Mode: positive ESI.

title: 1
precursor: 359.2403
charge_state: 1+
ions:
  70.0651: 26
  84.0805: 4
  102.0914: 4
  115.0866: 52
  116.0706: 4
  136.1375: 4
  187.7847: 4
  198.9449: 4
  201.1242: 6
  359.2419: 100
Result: Small ions: 116.0706 C5H10NO2+, 115.0866 C5H11N2O+, 102.0914 C5H12NO+, 84.0805 C5H10N+, 70.0651 C4H8N+. Possible markers: 70.0651 (proline immonium). Formula candidates: C15H31N6O4+ (score 0.09, explains 68%). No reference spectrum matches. RT = 8.7 min

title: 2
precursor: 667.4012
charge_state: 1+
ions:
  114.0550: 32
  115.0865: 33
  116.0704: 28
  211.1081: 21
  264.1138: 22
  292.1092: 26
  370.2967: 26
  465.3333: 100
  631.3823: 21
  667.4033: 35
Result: Small ions: 116.0704 C5H10NO2+, 115.0865 C5H11N2O+, 114.0550 C5H8NO2+. Formula: undetermined. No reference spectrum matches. RT = 8.7 min

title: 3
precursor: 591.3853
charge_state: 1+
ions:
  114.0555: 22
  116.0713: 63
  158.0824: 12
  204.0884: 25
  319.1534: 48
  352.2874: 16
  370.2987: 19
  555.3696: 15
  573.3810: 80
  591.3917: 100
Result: Small ions: 116.0713 C5H10NO2+, 114.0555 C5H8NO2+. Formula: undetermined. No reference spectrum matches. RT = 8.7 min

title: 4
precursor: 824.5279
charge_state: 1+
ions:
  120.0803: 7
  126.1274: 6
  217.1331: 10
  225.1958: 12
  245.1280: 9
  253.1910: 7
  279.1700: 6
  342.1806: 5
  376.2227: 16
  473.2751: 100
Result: Small ions: 126.1274 C8H16N+, 120.0803 C8H10N+. Formula: undetermined. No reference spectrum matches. RT = 8.7 min

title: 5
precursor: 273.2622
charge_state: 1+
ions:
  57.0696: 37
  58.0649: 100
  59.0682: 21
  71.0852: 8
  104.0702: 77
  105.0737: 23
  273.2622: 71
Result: Ion formula C16H34NO2+; adduct and structure open. The selected precursor is its M+1 isotope peak. RT = 8.8 min

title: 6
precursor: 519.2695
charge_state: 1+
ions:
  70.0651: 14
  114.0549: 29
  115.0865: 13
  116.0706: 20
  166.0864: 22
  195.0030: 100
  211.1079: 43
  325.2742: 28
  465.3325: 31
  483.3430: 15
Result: Small ions: 116.0706 C5H10NO2+, 115.0865 C5H11N2O+, 114.0549 C5H8NO2+, 70.0651 C4H8N+. Formula: undetermined. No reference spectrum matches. RT = 8.8 min

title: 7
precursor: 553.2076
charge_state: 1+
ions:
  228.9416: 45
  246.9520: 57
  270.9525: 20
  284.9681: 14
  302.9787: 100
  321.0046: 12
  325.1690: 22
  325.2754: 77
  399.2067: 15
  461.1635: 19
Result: Formula: undetermined. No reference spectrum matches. RT = 8.8 min

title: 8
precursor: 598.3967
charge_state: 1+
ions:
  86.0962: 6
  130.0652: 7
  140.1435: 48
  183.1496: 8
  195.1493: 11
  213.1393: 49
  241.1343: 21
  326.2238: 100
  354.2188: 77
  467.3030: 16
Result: Small ions: 140.1435 C9H18N+, 130.0652 C9H8N+, 86.0962 C5H12N+. Formula: undetermined. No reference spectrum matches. RT = 8.9 min

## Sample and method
Sample origin: Burkholderia
Instrument: Orbitrap ID-X
Medium: M20
Extract: butanol
Method: Orbitrap ID-X LC-MS/MS
Data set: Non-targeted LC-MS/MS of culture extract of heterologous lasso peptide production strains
